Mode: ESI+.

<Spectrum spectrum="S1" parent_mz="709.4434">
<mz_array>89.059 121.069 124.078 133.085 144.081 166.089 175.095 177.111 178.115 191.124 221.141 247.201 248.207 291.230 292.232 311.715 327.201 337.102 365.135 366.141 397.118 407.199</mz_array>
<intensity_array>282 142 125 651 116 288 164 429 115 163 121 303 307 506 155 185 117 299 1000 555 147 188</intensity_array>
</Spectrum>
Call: Fragments with one fitting formula: 144.081 C10H10N+, 89.059 C4H9O2+. Formula: undetermined. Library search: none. Retention time: 6.8 min.

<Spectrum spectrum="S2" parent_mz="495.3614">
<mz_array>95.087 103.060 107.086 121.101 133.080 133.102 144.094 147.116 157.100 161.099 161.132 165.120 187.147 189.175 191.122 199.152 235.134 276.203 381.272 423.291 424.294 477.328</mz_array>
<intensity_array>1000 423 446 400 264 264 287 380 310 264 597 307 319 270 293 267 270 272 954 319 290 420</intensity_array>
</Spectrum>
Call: Fragments with one fitting formula: 161.132 C12H17+, 147.116 C11H15+, 121.101 C9H13+. Formula: undetermined. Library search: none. Retention time: 9.1 min.

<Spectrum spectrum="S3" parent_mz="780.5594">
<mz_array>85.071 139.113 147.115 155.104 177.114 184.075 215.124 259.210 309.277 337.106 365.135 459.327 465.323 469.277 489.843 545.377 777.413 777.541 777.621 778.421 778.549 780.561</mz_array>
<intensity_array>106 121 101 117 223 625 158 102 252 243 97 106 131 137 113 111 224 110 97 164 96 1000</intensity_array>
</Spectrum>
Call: Formula: undetermined. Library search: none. Retention time: 9.4 min.

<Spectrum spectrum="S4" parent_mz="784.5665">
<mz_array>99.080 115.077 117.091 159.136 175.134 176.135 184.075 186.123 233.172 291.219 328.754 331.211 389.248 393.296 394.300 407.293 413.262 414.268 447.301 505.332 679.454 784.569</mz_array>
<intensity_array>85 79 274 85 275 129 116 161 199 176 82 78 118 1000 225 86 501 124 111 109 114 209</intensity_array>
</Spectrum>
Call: Fragments with one fitting formula: 117.091 C6H13O2+, 99.080 C6H11O+. Formula: undetermined. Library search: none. Retention time: 9.7 min.

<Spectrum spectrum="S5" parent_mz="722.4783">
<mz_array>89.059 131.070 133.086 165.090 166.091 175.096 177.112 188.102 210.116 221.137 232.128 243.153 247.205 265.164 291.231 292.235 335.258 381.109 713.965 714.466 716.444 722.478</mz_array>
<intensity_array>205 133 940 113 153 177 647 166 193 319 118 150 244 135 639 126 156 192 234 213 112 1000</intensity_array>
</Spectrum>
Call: Fragments with one fitting formula: 133.086 C6H13O3+, 131.070 C6H11O3+, 89.059 C4H9O2+. Formula: undetermined. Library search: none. Retention time: 6.9 min.

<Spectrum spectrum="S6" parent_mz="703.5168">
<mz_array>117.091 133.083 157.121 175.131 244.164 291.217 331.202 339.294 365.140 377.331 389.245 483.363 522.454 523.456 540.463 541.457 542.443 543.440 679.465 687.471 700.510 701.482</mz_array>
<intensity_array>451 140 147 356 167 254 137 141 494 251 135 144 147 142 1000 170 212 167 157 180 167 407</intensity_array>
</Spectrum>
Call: Mass differences fit C6H12O6 to 523.456. Fragments with one fitting formula: 117.091 C6H13O2+. Formula: undetermined. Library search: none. Retention time: 9.3 min.

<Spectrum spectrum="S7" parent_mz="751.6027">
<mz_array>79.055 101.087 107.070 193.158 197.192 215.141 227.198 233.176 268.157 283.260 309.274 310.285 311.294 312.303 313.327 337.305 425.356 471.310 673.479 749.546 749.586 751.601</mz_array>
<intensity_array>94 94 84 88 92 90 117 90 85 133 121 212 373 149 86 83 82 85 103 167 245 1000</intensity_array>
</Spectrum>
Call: Fragments with one fitting formula: 107.070 C4H11O3+, 79.055 C6H7+. Formula: undetermined. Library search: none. Retention time: 10.5 min.

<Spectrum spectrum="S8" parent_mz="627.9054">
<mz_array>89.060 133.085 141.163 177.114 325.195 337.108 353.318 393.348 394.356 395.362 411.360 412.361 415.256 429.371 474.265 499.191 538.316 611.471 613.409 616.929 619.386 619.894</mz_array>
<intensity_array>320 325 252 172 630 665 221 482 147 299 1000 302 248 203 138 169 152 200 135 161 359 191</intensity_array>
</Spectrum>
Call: Fragments with one fitting formula: 141.163 C10H21+, 89.060 C4H9O2+. Formula: undetermined. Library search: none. Retention time: 8.3 min.

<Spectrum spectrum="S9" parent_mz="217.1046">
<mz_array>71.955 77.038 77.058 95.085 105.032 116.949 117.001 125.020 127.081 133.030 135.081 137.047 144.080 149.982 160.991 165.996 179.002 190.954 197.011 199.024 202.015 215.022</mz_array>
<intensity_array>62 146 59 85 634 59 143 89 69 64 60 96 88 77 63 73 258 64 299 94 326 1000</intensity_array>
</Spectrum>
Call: Fragments with one fitting formula: 77.038 C6H5+. Formula: undetermined. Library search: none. Retention time: 2.8 min.

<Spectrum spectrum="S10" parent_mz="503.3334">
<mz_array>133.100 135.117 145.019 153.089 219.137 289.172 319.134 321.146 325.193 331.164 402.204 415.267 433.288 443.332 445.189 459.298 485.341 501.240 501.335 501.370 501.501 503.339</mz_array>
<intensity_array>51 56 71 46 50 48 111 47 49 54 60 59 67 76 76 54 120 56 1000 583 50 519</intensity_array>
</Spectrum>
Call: Fragments with one fitting formula: 135.117 C10H15+, 133.100 C10H13+. Formula: undetermined. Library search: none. Retention time: 7.7 min.

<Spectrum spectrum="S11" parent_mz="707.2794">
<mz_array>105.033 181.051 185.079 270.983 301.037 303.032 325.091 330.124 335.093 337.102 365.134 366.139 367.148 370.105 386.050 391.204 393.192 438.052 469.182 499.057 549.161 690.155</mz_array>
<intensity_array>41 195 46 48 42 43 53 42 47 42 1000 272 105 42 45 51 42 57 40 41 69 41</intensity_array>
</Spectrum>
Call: Candidate ion formulas, none certain: C37H43N2O12+, score 0.09. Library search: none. Retention time: 3.5 min.

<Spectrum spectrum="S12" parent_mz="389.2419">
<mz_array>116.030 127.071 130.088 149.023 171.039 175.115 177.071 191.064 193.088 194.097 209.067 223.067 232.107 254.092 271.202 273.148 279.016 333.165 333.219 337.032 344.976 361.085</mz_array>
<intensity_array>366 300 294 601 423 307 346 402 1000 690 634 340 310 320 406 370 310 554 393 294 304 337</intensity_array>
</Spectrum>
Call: Fragments with one fitting formula: 171.039 C6H7N2O4+. Formula: undetermined. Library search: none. Retention time: 4.3 min.

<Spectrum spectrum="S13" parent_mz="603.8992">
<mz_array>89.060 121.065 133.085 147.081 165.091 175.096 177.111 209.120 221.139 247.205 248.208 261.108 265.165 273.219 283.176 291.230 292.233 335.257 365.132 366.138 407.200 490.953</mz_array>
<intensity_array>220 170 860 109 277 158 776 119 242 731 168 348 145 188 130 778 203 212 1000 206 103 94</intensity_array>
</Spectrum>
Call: Fragments with one fitting formula: 165.091 C10H13O2+, 121.065 C8H9O+, 89.060 C4H9O2+. Formula: undetermined. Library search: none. Retention time: 7.0 min.

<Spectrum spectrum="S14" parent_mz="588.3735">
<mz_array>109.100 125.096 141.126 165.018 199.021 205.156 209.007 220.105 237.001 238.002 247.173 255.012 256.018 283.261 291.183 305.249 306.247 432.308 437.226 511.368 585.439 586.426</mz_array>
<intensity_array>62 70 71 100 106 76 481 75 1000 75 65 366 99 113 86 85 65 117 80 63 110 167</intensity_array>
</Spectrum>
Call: Fragments with one fitting formula: 125.096 C8H13O+. Formula: undetermined. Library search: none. Retention time: 9.1 min.

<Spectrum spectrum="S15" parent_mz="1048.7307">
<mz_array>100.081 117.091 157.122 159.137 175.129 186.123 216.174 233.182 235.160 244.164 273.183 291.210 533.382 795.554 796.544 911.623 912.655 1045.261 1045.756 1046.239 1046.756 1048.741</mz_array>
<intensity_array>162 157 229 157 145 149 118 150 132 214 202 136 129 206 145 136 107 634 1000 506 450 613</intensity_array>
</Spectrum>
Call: Fragments with one fitting formula: 157.122 C9H17O2+. Formula: undetermined. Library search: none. Retention time: 10.0 min.

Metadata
Sample origin: Homo sapiens
Instrument: maXis
Study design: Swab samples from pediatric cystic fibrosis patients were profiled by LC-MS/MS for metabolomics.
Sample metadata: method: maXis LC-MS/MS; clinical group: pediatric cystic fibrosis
Title: Pediatric CF samples
MassIVE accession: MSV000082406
